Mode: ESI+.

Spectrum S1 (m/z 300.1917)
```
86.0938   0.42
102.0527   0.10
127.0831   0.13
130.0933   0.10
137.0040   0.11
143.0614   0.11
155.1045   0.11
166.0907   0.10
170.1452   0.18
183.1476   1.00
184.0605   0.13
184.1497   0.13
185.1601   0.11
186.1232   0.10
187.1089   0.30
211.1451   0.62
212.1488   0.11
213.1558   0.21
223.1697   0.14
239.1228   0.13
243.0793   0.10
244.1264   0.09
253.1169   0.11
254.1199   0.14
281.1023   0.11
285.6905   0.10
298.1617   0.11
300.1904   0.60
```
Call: C14H26N3O4+; most likely C14H25N3O4 as [M+H]+. No structure assigned. Elutes at 0.7 min.

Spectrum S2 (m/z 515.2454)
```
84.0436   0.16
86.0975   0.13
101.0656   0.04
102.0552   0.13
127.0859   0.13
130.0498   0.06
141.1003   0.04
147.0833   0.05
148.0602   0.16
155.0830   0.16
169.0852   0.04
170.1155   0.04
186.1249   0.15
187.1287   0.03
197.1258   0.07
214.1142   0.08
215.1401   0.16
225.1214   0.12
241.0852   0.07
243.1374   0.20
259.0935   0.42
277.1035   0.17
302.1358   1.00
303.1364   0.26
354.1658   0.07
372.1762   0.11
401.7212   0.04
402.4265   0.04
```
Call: C21H35N6O9+; most likely C21H34N6O9 as [M+H]+. No structure assigned. Class: Carboxylic acids and derivatives. A better scan would help confirm this. Elutes at 0.7 min.
Peak formulas, by exact mass: 84.0436 C4H6NO+ | 102.0552 C4H8NO2+ | 127.0859 C6H11N2O+ | 130.0498 C5H8NO3+ | 169.0852 C9H13O3+ | 215.1401 C13H17N3+• | 241.0852 C15H13O3+ | 243.1374 C16H19O2+ | 354.1658 C16H24N3O6+ (loss of C5H11N3O3) | 372.1762 C16H26N3O7+ (loss of C5H9N3O2)
Possible structures for C21H34N6O9 [M+H]+ (probability): CC(C)C(NC(=O)C(N)CC(N)=O)C(=O)N1CCCC1C(=O)NCC(=O)NC(CCC(=O)O)C(=O)O (in silico), p=17% | none of these, p=83%

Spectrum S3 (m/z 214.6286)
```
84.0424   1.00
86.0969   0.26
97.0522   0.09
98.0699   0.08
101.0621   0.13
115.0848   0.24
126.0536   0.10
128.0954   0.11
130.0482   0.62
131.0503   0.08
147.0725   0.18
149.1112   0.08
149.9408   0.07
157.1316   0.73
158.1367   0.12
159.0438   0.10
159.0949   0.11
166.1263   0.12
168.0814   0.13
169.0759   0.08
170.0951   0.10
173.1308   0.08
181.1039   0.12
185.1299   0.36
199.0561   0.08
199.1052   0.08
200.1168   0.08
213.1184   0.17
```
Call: No confident formula. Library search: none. Elutes at 1.0 min.

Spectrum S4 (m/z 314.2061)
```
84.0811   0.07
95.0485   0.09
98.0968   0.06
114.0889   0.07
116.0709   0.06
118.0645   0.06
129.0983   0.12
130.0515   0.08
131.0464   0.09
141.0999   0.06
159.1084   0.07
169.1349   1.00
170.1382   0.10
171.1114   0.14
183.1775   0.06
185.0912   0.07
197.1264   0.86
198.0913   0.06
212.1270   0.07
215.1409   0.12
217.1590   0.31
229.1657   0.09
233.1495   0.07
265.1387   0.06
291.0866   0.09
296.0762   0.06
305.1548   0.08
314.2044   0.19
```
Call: The ion is C15H28N3O4+. A better scan would help confirm this. Elutes at 1.2 min.

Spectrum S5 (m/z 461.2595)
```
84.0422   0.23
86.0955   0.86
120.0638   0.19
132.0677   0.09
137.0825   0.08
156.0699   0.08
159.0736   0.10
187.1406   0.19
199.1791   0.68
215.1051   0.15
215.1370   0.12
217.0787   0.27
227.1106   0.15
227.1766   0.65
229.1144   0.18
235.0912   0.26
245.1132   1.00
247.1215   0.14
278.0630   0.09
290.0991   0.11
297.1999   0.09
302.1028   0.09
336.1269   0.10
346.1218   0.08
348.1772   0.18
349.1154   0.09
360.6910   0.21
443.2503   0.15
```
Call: Mass differences fit H2O to 443.2503. Fragments with one fitting formula: 86.0955 C5H12N+. Commonly read as 86.0955 (leucine or isoleucine immonium), though other structures fit. No confident formula. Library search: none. Elutes at 1.5 min.

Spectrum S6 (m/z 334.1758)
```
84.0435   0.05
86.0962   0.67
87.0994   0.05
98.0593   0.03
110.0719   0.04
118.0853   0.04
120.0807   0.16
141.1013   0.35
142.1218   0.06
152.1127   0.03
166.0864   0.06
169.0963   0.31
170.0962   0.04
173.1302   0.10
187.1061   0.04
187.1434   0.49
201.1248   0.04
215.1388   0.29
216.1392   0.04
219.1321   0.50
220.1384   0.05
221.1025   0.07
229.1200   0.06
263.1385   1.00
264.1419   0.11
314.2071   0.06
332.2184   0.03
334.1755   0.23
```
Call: Likely Ala-Pro-Phe, CC(N)C(=O)N1CCCC1C(=O)NC(Cc1ccccc1)C(=O)O or a close isomer (C17H23N3O4, [M+H]+). Elutes at 2.3 min.
Peak formulas, by exact mass: 84.0435 C4H6NO+ | 86.0962 C5H12N+ | 120.0807 C8H10N+ | 141.1013 C7H13N2O+ (loss of C10H11NO3) | 142.1218 C8H16NO+ (loss of C9H8N2O3) | 166.0864 C9H12NO2+ (loss of C8H12N2O2) | 169.0963 C8H13N2O2+ (loss of C9H11NO2) | 187.1434 C9H19N2O2+ (loss of C8H5NO2) | 215.1388 C10H19N2O3+ (loss of C7H5NO) | 219.1321 C9H19N2O4+ (loss of C8H5N) | 263.1385 C14H19N2O3+ (loss of C3H5NO) | 334.1755 precursor
Possible structures for C17H23N3O4 [M+H]+ (probability): Ala-Pro-Phe, CC(N)C(=O)N1CCCC1C(=O)NC(Cc1ccccc1)C(=O)O, p=70% | none of these, p=30%

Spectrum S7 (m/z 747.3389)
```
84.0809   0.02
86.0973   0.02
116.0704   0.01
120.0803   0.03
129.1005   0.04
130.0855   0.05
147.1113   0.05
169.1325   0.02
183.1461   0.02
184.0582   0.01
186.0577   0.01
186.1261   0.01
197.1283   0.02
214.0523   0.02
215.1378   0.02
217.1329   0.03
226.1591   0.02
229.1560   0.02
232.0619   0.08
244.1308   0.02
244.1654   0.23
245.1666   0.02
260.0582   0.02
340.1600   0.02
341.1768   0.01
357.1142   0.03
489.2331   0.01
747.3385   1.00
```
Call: Fragments with one fitting formula: 147.1113 C6H15N2O2+, 120.0803 C8H10N+, 116.0704 C5H10NO2+, 86.0973 C5H12N+, 84.0809 C5H10N+. No confident formula. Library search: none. Elutes at 2.7 min.

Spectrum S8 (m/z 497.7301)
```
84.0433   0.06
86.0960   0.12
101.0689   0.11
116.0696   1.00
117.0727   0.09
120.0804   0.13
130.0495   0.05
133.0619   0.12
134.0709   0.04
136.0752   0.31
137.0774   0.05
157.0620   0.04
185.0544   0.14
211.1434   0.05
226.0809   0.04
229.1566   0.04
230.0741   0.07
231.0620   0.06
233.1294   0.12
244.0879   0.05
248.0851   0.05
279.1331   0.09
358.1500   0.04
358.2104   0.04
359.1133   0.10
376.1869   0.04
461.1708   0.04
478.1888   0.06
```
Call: Fragments with one fitting formula: 120.0804 C8H10N+, 116.0696 C5H10NO2+, 86.0960 C5H12N+. No confident formula. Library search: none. Elutes at 2.7 min.

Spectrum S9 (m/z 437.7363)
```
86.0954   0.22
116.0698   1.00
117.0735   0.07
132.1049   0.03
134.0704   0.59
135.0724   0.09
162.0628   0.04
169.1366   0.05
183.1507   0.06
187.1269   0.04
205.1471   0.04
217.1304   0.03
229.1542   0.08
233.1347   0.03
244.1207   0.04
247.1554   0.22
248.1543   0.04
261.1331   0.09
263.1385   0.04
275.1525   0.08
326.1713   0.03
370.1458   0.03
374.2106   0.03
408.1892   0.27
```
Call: Fragments with one fitting formula: 116.0698 C5H10NO2+, 86.0954 C5H12N+. Commonly read as 86.0954 (leucine or isoleucine immonium), though other structures fit. No confident formula. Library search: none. Elutes at 2.8 min.

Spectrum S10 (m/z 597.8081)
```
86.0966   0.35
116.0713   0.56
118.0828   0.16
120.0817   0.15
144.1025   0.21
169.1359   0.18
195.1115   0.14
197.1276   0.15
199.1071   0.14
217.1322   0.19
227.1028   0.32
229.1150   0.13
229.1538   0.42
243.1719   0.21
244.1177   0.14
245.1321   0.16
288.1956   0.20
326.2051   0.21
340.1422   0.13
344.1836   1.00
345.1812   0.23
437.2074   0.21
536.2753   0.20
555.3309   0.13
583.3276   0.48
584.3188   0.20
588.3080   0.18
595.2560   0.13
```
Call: Fragments with one fitting formula: 144.1025 C7H14NO2+, 120.0817 C8H10N+, 116.0713 C5H10NO2+, 86.0966 C5H12N+. Commonly read as 86.0966 (leucine or isoleucine immonium), though other structures fit. No confident formula. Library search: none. Elutes at 2.9 min.

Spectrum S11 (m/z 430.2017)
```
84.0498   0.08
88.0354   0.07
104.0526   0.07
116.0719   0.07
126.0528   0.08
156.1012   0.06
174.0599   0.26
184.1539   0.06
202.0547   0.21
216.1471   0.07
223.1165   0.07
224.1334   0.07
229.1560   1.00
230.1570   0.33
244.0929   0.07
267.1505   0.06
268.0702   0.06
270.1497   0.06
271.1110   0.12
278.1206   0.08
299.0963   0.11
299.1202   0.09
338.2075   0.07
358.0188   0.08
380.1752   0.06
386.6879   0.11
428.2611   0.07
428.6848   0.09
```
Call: C19H32N3O6S+; most likely C19H31N3O6S as [M+H]+. No structure assigned. Class: Carboxylic acids and derivatives. A better scan would help confirm this. Elutes at 2.9 min.
Peak formulas, by exact mass: 104.0526 C4H10NS+ | 156.1012 C8H14NO2+ | 202.0547 C11H10N2S+• | 223.1165 C9H19O6+ | 229.1560 C14H19N3+• | 244.0929 C9H14N3O5+ (loss of C10H18OS) | 267.1505 C14H23N2OS+ (loss of C5H9NO5) | 271.1110 C12H19N2O3S+ (loss of C7H13NO3) | 278.1206 C15H20NO2S+ (loss of C4H12N2O4) | 299.0963 C17H17NO2S+• | 299.1202 C17H19N2OS+ (loss of C2H13NO5)

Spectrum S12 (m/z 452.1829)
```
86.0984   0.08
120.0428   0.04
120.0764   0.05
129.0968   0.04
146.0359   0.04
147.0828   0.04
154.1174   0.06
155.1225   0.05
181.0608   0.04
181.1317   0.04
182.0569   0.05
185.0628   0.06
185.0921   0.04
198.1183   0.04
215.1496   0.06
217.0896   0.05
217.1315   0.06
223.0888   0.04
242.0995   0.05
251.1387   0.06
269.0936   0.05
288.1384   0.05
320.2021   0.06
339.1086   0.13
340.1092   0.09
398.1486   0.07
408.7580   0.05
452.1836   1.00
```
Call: C19H31N3NaO6S+; most likely C19H31N3O6S as [M+Na]+. No structure assigned. Class: Carboxylic acids and derivatives. Another ion of the same compound would help confirm this. Elutes at 2.9 min.
Peak formulas, by exact mass: 120.0764 C3H10N3O2+ | 147.0828 C7H15OS+ | 185.0628 C9H13O2S+ | 215.1496 C12H20N2Na+ | 217.0896 C10H17O3S+ | 223.0888 C11H15N2OS+ | 320.2021 C17H31NNaOS+ (loss of C2N2O5) | 339.1086 C14H22NNaO5S+• | 452.1836 precursor

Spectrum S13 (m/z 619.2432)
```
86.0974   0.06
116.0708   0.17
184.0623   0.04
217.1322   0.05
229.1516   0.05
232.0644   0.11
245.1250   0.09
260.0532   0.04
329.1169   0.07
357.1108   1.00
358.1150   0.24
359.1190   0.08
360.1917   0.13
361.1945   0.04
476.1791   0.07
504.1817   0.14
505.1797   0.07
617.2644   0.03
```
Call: Best ion formula, uncertain: C29H39N4O9S+. Elutes at 2.9 min.
Peak formulas, by exact mass: 86.0974 C5H12N+ | 116.0708 C5H10NO2+ | 184.0623 C5H14NO4S+ | 217.1322 C13H17N2O+ | 357.1108 C15H21N2O6S+ | 476.1791 C26H26N3O6+ (loss of C3H13NO3S) | 505.1797 C28H29N2O5S+ (loss of CH10N2O4)

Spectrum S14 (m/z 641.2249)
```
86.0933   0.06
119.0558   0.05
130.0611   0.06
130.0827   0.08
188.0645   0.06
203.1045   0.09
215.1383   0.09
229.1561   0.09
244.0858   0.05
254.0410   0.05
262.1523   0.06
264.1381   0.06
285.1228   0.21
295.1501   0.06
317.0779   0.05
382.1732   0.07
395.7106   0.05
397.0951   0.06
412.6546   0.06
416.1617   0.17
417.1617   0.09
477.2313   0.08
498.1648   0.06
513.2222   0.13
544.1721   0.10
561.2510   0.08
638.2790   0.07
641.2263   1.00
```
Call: Best ion formula, uncertain: C29H38N4NaO9S+. Another ion of the same compound would help confirm this. Elutes at 2.9 min.
Peak formulas, by exact mass: 188.0645 C4H11N3NaO4+ | 229.1561 C14H22NaO+ | 641.2263 precursor

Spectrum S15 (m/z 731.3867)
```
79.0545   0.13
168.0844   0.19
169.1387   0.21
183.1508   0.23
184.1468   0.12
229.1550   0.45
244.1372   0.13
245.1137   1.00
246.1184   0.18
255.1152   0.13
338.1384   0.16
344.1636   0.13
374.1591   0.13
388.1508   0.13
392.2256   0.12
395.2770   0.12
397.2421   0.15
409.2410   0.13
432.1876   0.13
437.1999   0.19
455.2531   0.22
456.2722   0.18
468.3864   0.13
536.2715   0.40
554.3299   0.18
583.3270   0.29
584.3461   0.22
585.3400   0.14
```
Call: Fragments with one fitting formula: 79.0545 C6H7+. No confident formula. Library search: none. Elutes at 2.9 min.

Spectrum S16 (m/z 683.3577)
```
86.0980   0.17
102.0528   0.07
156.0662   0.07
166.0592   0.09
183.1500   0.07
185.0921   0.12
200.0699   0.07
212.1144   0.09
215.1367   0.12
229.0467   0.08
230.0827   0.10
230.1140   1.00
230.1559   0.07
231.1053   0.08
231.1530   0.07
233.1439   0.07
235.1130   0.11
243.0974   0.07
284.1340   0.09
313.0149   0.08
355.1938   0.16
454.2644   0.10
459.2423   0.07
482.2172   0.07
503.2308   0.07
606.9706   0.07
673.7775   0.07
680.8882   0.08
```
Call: C31H51N6O11+; most likely C31H50N6O11 as [M+H]+. No structure assigned. A better scan would help confirm this. Elutes at 3.0 min.
Peak formulas, by exact mass: 156.0662 C7H10NO3+ | 183.1500 C10H19N2O+ | 185.0921 C8H13N2O3+ | 200.0699 C12H10NO2+ | 212.1144 C8H14N5O2+ | 229.0467 C9H5N6O2+ | 230.1140 C9H16N3O4+ | 235.1130 C6H15N6O4+ | 313.0149 C8H5N6O8+ | 503.2308 C21H35N4O10+ (loss of C10H16N2O)

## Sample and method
Organism listed for the study: Homo sapiens
Mass spectrometer: maXis
Medium: tryptic soy broth
Setting: aerobic
Strain: Escherichia coli MS 57-2
Material: culture supernatant
Method: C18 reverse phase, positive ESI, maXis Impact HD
Extract: SPE, 100% methanol elution
Project: HMP cultures full set
